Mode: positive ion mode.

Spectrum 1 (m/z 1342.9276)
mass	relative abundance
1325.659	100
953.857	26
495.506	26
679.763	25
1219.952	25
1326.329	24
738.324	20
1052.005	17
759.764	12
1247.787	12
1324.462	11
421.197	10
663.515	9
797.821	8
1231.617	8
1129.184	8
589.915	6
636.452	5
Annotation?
Ion formula probably C84H130NO8P2+. This ion alone may not settle the call. Much of the strong signal is not assigned to this ion. RT 58.4 min.

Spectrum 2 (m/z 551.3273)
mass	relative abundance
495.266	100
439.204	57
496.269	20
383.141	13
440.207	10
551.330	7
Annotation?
C34H48O4P+; most likely C34H47O4P as [M+H]+. No structure assigned. Estimated probability 0.74. RT 58.4 min.
Peak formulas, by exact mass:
- 551.330 C34H48O4P+ precursor
- 495.266 C30H40O4P+ loss of C4H8
- 439.204 C26H32O4P+
- 383.141 C22H24O4P+
Ranked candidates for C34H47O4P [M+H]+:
- bis(2,4-ditert-butylphenyl) phenyl phosphate, CC(C)(C)c1ccc(OP(=O)(Oc2ccccc2)Oc2ccc(C(C)(C)C)cc2C(C)(C)C)c(C(C)(C)C)c1 (0.19)
- CC(C)(C)c1ccc(OP(=O)(Oc2ccc(C(C)(C)C)cc2)Oc2ccc(C(C)(C)C)cc2C(C)(C)C)cc1 (in silico) (0.03)
- something else (0.78)

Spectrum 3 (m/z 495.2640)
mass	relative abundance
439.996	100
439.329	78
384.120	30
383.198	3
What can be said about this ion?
Composition C30H40O4P+; not identified further. A better scan would help confirm this. Much of the strong signal is not assigned to this ion. RT 58.5 min.

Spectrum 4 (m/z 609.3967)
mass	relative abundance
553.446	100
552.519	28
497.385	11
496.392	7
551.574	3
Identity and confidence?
Ion formula probably C38H56O4P+. The selected precursor is its M+2 isotope peak. RT 58.5 min.

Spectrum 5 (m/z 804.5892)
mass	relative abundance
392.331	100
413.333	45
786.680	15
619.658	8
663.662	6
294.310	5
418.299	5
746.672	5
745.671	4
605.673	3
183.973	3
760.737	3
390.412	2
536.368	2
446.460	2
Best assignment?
Composition C47H83NO7P+; not identified further. A better scan would help confirm this. Estimated probability 0.96. RT 59.7 min.
Peak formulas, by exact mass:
- 392.331 C28H42N+

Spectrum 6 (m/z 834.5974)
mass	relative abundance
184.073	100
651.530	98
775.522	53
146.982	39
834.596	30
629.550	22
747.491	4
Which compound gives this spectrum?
Ion formula probably C46H86NNaO8P+. Estimated probability 0.57. RT 59.7 min.
Peak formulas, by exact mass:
- 834.596 C46H86NNaO8P+ precursor
- 775.522 C43H77NaO8P+ loss of C3H9N
- 747.491 C41H73NaO8P+ loss of C5H13N
- 146.982 C2H5NaO4P+

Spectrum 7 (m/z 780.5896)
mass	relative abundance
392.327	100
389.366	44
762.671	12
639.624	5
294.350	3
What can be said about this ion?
A weak lead: PE O-40:5, C45H82NO7P, [M+H]+. Estimated probability 0.60. RT 60.7 min.
Peak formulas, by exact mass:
- 392.327 C21H47NO3P+
- 389.366 C26H47NO+•

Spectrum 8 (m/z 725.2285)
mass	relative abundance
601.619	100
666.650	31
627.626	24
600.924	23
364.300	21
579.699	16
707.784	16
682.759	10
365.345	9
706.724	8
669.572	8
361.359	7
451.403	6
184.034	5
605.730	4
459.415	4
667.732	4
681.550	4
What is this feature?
Ion formula probably C33H41O18+. Much of the strong signal is not assigned to this ion. RT 60.9 min.

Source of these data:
Species: Homo sapiens
Mass spectrometer: LTQ Orbitrap Velos
Sample: material: primary lung fibroblasts; treatment: mock infection (no virus); method: lipidomics LC-MS/MS, positive mode, HSS T3, LTQ Orbitrap Velos; time: 24 h
Dataset: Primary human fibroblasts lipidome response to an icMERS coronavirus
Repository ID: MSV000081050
